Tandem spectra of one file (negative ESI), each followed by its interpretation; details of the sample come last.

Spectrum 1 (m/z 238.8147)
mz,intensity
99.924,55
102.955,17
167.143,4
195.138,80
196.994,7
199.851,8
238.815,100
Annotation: Reads as inorganic or metal-containing ion. A better scan would help confirm this. The spectrum may be mixed. Retention 0.9 min. CE 25.

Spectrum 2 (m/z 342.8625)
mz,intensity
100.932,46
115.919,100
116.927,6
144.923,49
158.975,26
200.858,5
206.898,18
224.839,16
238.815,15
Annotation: Reads as inorganic or metal-containing ion. Retention 1.0 min. CE 25.

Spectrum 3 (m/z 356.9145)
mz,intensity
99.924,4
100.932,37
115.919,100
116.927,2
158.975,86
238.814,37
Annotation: Reads as inorganic or metal-containing ion. Retention 1.0 min. CE 25.

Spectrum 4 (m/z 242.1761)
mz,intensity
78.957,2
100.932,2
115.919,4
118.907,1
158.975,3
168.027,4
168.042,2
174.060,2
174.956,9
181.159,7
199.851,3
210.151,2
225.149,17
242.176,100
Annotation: Likely formula C13H25NO3 ([M-H]-, ion C13H24NO3-). Retention 1.0 min. CE 25.

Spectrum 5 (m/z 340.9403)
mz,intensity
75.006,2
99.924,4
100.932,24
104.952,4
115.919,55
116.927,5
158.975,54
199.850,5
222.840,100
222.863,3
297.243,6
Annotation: Reads as inorganic or metal-containing ion. Retention 1.0 min. CE 25.

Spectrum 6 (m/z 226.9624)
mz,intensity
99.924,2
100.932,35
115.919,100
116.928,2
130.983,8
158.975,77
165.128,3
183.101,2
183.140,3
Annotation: Reads as inorganic or metal-containing ion. Retention 1.0 min. CE 25.

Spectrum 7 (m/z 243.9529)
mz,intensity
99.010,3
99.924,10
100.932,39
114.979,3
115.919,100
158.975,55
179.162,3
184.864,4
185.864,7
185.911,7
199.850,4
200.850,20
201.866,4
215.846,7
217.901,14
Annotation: Reads as inorganic or metal-containing ion. Retention 1.1 min. CE 25.

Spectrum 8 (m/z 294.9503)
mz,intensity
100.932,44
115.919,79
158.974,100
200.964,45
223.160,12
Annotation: Reads as inorganic or metal-containing ion. Retention 1.1 min. CE 25.

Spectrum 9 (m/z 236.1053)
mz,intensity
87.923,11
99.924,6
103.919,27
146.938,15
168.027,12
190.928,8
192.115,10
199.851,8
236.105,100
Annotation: Reads as inorganic or metal-containing ion. The spectrum may be mixed. Retention 1.1 min. CE 25.

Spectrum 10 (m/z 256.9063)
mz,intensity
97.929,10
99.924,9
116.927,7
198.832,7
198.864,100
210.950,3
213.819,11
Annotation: Reads as inorganic or metal-containing ion. A better scan would help confirm this. Retention 1.1 min. CE 25.

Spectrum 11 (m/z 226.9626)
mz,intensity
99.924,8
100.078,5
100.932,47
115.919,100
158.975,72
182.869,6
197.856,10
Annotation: Reads as inorganic or metal-containing ion. Retention 1.1 min. CE 25.

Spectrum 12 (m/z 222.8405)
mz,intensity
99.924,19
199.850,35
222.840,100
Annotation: Reads as inorganic or metal-containing ion. A better scan would help confirm this. Retention 1.1 min. CE 25.

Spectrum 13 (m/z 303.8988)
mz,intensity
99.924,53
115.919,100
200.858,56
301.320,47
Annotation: Reads as inorganic or metal-containing ion. Retention 1.2 min. CE 25.

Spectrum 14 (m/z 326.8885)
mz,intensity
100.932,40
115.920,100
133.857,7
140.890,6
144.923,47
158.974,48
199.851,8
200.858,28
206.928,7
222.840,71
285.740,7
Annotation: Reads as inorganic or metal-containing ion. Retention 1.2 min. CE 25.

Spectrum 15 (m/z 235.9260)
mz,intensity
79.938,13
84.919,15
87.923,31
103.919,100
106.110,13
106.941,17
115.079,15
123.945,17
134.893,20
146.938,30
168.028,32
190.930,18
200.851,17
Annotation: Reads as inorganic or metal-containing ion. Retention 1.2 min. CE 25.

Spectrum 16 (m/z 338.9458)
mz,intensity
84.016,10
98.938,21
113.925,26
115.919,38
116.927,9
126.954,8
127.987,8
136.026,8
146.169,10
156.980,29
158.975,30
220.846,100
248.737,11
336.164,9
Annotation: Reads as inorganic or metal-containing ion. Retention 1.2 min. CE 25.

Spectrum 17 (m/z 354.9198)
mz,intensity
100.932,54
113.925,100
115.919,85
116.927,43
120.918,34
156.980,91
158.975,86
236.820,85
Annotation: Reads as inorganic or metal-containing ion. Retention 1.2 min. CE 25.

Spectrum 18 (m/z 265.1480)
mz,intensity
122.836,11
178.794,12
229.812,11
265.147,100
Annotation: Composition C12H25O4S-; not identified further. A better scan would help confirm this. Retention 1.2 min. CE 25.

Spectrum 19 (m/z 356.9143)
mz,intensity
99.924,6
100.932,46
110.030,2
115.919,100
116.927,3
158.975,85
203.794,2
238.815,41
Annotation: Reads as inorganic or metal-containing ion. Retention 1.2 min. CE 25.

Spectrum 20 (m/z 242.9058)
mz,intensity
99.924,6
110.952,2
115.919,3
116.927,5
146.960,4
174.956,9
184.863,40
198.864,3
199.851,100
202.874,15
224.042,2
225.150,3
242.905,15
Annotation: Reads as inorganic or metal-containing ion. Retention 1.2 min. CE 25.

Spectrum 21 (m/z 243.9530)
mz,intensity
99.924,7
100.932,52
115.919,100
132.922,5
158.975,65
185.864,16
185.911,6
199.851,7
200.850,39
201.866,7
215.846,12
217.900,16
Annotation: Reads as inorganic or metal-containing ion. Retention 1.2 min. CE 25.

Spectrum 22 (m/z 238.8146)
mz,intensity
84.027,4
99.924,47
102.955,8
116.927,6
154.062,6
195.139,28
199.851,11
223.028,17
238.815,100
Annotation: Reads as inorganic or metal-containing ion. A better scan would help confirm this. The spectrum may be mixed. Retention 1.2 min. CE 25.

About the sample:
Organism: Homo sapiens
Mass spectrometer: Thermo Q Exactive Orbitrap
Run details: strain: RCC4; method: negative ion mode; extract: methanol-chloroform lipid extraction; material: renal cancer cells; medium: DMEM with 10% fetal bovine serum; genotype: STBD1 knockdown (shSTBD1)
Study: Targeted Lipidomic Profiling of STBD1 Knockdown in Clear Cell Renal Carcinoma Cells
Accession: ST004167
